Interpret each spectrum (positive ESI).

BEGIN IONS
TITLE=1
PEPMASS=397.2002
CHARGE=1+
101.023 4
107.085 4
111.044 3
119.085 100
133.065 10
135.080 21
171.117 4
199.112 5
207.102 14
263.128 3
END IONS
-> C24H29O5+; most likely C24H28O5 as [M+H]+. No structure assigned. It comes off at 5.7 min.
Annotated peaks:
- m/z 101.023 C4H5O3+
- m/z 107.085 C8H11+
- m/z 119.085 C9H11+
- m/z 133.065 C9H9O+
- m/z 135.080 C9H11O+
- m/z 199.112 C14H15O+ (C10H14O4 lost)
- m/z 207.102 C12H15O3+ (C12H14O2 lost)

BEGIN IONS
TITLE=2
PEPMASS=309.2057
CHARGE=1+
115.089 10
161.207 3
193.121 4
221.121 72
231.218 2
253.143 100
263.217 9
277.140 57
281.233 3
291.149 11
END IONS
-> The ion is C18H29O4+. A better scan would help confirm this. Much of the strong signal is not assigned to this ion. It comes off at 4.9 min.

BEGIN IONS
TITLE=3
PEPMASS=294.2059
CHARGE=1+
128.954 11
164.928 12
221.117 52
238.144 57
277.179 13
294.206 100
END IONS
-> C17H28NO3+; most likely C17H27NO3 as [M+H]+. No structure assigned. It comes off at 4.7 min.
Annotated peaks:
- m/z 221.117 C13H17O3+ (C4H11N lost)
- m/z 238.144 C13H20NO3+ (C4H8 lost)
- m/z 277.179 C17H25O3+ (NH3 lost)
- m/z 294.206 precursor

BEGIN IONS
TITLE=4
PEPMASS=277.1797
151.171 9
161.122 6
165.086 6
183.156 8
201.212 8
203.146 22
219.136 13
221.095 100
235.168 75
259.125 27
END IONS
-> The ion is C17H25O3+. A better scan would help confirm this. Much of the strong signal is not assigned to this ion. It comes off at 5.5 min.

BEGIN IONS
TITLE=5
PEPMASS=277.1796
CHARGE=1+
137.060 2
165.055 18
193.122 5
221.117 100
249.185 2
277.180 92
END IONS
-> C17H25O3+; most likely C17H24O3 as [M+H]+. No structure assigned. It comes off at 4.7 min.
Annotated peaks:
- m/z 165.055 C9H9O3+ (C8H16 lost)
- m/z 193.122 C12H17O2+ (C5H8O lost)
- m/z 221.117 C13H17O3+ (C4H8 lost)
- m/z 277.180 precursor

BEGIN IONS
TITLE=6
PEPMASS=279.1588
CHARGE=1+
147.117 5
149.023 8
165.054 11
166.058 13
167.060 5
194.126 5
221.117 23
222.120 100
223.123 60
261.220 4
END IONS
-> C16H23O4+; most likely C16H22O4 as [M+H]+. No structure assigned. It comes off at 4.7 min.

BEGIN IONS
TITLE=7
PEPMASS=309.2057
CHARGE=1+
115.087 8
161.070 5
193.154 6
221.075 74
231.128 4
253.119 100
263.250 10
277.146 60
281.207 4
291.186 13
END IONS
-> The ion is C18H29O4+. A better scan would help confirm this. Much of the strong signal is not assigned to this ion. It comes off at 5.1 min.

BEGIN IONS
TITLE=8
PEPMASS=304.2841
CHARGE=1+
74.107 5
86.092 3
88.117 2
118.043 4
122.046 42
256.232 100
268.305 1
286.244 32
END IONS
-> Tentative composition C17H38NO3+. A better scan would help confirm this. Much of the strong signal is not assigned to this ion. It comes off at 5.8 min.

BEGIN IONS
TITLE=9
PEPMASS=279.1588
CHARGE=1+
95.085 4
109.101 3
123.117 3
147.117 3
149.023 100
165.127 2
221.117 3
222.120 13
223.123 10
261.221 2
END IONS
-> C16H23O4+; most likely C16H22O4 as [M+H]+. No structure assigned. Class: Benzene and substituted derivatives. It comes off at 4.5 min.
Annotated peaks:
- m/z 149.023 C8H5O3+ (C8H18O lost)
Chance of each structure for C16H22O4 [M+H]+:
- Dibutyl phthalate, CCCCOC(=O)c1ccccc1C(=O)OCCCC: 0.30
- Diisobutyl phthalate, CC(C)COC(=O)c1ccccc1C(=O)OCC(C)C: 0.07
- MEHP, CCCCC(CC)COC(=O)c1ccccc1C(=O)O: 0.05
- not listed: 0.58

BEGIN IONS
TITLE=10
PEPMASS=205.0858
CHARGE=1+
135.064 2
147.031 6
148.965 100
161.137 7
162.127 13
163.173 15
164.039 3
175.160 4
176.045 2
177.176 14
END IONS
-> Tentative composition C12H13O3+. A better scan would help confirm this. Much of the strong signal is not assigned to this ion. It comes off at 5.1 min.

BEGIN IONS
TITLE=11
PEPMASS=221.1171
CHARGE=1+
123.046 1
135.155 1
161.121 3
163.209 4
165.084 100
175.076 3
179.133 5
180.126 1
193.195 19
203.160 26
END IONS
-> The ion is C13H17O3+. A better scan would help confirm this. Much of the strong signal is not assigned to this ion. It comes off at 5.5 min.

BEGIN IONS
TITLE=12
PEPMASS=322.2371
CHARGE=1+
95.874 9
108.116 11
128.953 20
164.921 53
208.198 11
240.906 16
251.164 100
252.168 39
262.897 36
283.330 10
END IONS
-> Tentative composition C19H32NO3+. A better scan would help confirm this. It comes off at 5.3 min.

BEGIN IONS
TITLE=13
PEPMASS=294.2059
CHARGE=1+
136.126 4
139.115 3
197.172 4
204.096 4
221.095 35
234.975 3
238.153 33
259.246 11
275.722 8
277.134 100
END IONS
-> The ion is C17H28NO3+. A better scan would help confirm this. Much of the strong signal is not assigned to this ion. It comes off at 4.7 min.

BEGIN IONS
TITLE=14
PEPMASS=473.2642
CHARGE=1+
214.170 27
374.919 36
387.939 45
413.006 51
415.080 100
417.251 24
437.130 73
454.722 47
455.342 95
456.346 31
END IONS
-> Tentative composition C26H37N2O6+. A better scan would help confirm this. Much of the strong signal is not assigned to this ion. It comes off at 5.4 min.

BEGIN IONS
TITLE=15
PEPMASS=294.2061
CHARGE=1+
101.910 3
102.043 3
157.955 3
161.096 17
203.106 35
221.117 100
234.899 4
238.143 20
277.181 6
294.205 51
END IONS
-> Tentative composition C17H28NO3+. It comes off at 4.8 min.
Annotated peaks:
- m/z 161.096 C11H13O+ (C6H15NO2 lost)
- m/z 221.117 C13H17O3+ (C4H11N lost)
- m/z 238.143 C13H20NO3+ (C4H8 lost)
- m/z 277.181 C17H25O3+ (NH3 lost)
- m/z 294.205 precursor

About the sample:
Source: Homo sapiens
Material: plasma
Extract: modified Folch chloroform/methanol
Method: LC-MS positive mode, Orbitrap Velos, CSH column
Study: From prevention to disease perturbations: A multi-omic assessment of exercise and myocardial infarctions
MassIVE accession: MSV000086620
